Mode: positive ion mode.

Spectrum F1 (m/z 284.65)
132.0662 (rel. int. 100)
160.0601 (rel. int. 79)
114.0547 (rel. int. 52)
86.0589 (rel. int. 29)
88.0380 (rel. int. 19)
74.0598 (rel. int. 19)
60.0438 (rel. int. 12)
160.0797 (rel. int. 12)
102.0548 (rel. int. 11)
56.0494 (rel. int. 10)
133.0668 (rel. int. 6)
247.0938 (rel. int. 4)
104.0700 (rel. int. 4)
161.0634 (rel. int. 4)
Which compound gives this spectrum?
Low-mass fragments fit 74.0598 C3H8NO+, 56.0494 C3H6N+. RT 4.0 min.

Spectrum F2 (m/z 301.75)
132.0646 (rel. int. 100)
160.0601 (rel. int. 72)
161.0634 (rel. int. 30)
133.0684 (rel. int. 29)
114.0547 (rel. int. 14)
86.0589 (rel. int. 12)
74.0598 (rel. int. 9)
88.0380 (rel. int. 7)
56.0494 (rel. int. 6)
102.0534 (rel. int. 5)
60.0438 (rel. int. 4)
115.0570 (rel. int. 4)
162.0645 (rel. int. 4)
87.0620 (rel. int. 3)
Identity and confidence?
Low-mass fragments fit 74.0598 C3H8NO+, 56.0494 C3H6N+. RT 4.0 min.

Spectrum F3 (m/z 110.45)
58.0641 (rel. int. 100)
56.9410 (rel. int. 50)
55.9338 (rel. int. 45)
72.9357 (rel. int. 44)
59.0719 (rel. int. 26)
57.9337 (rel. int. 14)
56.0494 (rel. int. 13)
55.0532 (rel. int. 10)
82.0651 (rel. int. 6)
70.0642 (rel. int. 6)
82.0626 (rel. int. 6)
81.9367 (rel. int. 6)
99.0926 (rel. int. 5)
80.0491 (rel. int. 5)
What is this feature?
Not annotated. RT 4.0 min.

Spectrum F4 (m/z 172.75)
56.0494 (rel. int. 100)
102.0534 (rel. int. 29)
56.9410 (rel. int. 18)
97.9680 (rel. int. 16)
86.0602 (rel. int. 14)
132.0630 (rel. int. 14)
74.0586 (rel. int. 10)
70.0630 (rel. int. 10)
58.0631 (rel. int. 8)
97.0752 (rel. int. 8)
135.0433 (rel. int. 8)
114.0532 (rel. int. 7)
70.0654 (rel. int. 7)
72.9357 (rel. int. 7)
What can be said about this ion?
No confident match or formula. RT 4.0 min.

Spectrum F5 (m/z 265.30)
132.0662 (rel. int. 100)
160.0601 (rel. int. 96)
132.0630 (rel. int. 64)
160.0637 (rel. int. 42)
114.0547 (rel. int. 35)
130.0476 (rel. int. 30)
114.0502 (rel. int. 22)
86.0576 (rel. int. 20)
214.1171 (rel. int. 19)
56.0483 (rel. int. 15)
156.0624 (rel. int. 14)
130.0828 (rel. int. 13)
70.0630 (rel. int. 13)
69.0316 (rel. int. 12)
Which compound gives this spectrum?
No annotation. RT 4.0 min.

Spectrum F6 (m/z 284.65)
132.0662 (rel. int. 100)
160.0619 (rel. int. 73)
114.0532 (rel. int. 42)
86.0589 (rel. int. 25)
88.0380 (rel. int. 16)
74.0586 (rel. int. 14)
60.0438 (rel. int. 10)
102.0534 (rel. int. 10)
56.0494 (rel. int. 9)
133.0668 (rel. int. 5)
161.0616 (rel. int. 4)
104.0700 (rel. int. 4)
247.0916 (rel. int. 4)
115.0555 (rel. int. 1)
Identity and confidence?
Low-mass fragments fit 56.0494 C3H6N+. RT 4.0 min.

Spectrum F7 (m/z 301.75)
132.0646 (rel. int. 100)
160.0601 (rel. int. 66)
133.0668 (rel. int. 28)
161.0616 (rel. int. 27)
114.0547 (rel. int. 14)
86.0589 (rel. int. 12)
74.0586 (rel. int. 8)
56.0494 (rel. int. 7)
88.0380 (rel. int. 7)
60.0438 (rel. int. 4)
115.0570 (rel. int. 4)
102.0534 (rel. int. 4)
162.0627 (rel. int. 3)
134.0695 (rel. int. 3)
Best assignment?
Low-mass fragments fit 56.0494 C3H6N+. RT 4.0 min.

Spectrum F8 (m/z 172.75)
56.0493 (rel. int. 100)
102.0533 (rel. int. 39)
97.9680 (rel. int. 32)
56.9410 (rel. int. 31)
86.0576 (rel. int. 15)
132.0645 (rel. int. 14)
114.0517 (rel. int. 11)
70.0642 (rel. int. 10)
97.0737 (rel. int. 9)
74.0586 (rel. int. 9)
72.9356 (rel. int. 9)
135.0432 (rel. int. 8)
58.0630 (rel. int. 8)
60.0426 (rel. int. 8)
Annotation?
No confident match or formula. RT 4.0 min.

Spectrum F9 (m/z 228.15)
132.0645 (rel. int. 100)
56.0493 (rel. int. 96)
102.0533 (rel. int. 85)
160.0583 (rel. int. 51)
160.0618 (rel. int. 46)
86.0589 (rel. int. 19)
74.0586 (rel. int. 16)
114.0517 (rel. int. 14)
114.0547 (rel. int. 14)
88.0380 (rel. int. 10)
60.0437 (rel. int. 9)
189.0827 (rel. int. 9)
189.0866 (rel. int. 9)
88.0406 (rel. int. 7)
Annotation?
Low-mass fragments fit 56.0493 C3H6N+. RT 4.0 min.

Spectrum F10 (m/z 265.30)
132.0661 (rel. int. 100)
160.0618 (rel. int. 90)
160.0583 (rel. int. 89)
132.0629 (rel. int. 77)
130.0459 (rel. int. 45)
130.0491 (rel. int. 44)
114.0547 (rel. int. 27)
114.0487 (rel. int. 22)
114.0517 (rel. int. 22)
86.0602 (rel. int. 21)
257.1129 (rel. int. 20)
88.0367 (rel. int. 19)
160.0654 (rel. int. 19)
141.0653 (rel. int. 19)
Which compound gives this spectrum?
Unassigned. RT 4.0 min.

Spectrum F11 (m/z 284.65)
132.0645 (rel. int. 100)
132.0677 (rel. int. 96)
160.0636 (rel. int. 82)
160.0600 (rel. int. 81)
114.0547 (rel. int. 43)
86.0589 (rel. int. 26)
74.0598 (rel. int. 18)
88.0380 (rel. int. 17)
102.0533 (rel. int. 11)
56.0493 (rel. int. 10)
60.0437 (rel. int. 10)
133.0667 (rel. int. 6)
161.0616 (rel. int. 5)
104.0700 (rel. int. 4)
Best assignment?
Low-mass fragments fit 74.0598 C3H8NO+, 56.0493 C3H6N+. RT 4.0 min.

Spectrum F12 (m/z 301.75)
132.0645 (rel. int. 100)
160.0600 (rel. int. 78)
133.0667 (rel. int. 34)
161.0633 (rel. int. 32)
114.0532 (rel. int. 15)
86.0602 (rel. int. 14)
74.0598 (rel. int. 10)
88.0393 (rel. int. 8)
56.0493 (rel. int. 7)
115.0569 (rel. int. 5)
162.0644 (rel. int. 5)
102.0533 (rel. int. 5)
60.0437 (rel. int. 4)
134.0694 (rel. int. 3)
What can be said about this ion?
Low-mass fragments fit 88.0393 C3H6NO2+, 86.0602 C4H8NO+, 74.0598 C3H8NO+, 56.0493 C3H6N+. RT 4.0 min.

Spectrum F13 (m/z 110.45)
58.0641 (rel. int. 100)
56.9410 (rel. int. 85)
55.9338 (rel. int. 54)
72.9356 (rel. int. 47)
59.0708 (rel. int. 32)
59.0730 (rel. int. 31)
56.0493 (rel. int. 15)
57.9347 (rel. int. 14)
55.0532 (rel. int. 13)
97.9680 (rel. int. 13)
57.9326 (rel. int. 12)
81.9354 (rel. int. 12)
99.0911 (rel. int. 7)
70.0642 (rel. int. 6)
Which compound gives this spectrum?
No annotation. RT 4.0 min.

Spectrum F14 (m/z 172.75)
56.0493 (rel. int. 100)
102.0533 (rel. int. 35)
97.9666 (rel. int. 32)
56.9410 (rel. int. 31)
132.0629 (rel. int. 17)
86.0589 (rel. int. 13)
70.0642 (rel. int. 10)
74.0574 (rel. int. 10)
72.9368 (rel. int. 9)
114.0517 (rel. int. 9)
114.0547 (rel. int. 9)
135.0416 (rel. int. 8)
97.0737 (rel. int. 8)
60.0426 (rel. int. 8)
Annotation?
Not annotated. RT 4.0 min.

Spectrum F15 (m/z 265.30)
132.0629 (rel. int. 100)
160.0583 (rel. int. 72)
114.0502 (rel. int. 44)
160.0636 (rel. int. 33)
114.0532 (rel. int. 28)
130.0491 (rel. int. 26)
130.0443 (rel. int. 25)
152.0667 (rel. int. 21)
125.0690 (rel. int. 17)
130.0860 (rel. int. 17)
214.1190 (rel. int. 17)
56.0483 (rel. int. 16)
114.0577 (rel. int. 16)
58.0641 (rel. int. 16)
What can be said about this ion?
Unknown. RT 4.0 min.

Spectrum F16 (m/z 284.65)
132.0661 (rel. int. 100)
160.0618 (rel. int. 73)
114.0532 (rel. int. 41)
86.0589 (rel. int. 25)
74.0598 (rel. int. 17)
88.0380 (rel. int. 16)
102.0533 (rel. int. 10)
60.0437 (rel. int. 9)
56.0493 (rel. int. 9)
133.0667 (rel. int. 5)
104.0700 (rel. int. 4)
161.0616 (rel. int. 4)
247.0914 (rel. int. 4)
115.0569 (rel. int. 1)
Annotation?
Low-mass fragments fit 74.0598 C3H8NO+, 56.0493 C3H6N+. RT 4.0 min.

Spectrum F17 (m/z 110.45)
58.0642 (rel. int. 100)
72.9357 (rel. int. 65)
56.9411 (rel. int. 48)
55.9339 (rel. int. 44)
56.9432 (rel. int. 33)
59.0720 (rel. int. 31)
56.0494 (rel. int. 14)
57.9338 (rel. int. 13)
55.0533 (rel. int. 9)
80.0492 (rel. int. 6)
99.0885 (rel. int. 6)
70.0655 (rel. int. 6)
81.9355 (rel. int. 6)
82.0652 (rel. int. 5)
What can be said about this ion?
No confident match or formula. RT 4.1 min.

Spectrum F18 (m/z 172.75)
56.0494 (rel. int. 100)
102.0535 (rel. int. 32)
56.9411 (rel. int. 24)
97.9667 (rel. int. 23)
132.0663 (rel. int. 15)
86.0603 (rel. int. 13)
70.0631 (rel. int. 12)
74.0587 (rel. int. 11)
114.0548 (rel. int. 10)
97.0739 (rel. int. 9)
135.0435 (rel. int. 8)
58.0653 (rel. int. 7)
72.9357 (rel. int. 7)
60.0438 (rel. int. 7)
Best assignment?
Unknown. RT 4.1 min.

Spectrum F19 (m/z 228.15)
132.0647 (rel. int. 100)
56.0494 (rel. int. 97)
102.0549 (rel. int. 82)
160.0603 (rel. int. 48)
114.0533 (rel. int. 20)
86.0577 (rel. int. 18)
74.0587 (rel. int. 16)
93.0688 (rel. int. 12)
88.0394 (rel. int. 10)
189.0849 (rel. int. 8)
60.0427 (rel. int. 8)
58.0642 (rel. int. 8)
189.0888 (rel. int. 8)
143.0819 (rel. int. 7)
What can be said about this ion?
Low-mass fragments fit 56.0494 C3H6N+. RT 4.1 min.

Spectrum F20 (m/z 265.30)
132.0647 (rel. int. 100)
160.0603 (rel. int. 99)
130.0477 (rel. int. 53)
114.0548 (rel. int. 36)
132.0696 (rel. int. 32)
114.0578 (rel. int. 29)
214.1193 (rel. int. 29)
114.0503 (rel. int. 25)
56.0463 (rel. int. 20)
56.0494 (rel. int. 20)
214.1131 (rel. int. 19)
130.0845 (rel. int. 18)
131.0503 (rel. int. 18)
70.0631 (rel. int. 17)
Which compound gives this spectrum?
Low-mass fragments fit 56.0494 C3H6N+. RT 4.1 min.

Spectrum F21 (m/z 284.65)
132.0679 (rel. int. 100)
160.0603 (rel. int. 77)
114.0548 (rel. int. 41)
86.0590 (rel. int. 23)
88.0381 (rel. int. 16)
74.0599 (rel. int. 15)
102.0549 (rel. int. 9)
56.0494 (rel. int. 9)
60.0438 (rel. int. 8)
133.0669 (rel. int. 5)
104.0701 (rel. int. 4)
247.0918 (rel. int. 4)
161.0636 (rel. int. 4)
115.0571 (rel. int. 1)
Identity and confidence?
Low-mass fragments fit 74.0599 C3H8NO+, 56.0494 C3H6N+. RT 4.1 min.

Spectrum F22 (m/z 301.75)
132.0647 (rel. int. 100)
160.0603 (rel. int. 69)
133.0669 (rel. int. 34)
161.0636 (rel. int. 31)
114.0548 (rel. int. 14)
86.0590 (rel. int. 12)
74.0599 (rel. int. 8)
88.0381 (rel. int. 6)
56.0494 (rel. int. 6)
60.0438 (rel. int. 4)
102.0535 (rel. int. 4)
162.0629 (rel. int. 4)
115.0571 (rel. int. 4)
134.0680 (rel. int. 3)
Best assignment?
Low-mass fragments fit 74.0599 C3H8NO+, 56.0494 C3H6N+. RT 4.1 min.

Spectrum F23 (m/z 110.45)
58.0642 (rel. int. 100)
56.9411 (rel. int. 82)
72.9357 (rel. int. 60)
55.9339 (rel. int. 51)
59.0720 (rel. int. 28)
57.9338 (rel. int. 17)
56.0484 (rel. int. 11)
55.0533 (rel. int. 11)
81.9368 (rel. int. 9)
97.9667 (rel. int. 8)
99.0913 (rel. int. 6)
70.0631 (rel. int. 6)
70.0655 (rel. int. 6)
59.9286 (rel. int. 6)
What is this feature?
No confident match or formula. RT 4.1 min.

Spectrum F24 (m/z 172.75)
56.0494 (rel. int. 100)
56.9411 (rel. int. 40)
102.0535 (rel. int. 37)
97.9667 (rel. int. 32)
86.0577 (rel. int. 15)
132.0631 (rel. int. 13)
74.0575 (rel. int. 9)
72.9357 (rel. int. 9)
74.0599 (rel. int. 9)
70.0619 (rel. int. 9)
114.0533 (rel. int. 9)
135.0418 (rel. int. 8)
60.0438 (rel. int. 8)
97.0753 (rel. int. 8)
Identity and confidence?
No annotation. RT 4.1 min.

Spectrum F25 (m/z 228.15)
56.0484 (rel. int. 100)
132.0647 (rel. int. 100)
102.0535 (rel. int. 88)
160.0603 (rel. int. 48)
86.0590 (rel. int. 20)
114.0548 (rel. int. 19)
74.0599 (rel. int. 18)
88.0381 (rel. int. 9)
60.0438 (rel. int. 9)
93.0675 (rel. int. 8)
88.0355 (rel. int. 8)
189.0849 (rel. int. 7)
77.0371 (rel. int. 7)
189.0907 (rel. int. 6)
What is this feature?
No confident match or formula. RT 4.1 min.

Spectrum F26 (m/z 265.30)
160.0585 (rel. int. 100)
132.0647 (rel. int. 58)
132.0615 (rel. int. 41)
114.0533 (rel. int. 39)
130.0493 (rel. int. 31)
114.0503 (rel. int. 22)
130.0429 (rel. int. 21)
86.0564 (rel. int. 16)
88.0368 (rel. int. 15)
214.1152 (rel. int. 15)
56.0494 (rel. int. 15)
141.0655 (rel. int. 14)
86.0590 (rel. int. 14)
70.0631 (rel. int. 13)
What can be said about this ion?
Low-mass fragments fit 56.0494 C3H6N+. RT 4.1 min.

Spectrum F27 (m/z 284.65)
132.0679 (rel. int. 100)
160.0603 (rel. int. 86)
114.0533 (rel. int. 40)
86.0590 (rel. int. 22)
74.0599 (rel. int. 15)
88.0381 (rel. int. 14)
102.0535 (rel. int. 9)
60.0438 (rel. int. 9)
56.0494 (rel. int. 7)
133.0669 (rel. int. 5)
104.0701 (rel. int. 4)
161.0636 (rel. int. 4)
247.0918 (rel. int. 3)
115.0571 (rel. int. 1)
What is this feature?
Low-mass fragments fit 74.0599 C3H8NO+, 56.0494 C3H6N+. RT 4.1 min.

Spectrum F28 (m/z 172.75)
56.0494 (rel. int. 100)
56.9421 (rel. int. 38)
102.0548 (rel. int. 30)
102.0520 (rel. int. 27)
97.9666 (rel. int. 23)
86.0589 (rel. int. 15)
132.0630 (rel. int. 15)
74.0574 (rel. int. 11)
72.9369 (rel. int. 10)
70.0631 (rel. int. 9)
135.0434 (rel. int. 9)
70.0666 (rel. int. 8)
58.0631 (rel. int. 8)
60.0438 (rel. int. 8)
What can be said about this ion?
No confident match or formula. RT 4.1 min.

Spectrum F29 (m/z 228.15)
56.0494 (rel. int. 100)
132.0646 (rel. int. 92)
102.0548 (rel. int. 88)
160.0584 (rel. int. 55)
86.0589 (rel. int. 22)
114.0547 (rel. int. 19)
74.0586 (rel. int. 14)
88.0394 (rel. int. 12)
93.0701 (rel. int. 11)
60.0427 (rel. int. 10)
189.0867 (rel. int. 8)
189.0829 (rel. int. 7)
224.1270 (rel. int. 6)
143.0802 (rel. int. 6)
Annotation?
Low-mass fragments fit 93.0701 C7H9+, 56.0494 C3H6N+. RT 4.1 min.

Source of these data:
Study organism: Water
Preparation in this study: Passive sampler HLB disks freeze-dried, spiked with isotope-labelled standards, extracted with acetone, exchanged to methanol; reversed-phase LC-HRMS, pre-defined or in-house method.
Material: drinking water passive sampler extract
Method: in-house method, reversed-phase LC-HRMS
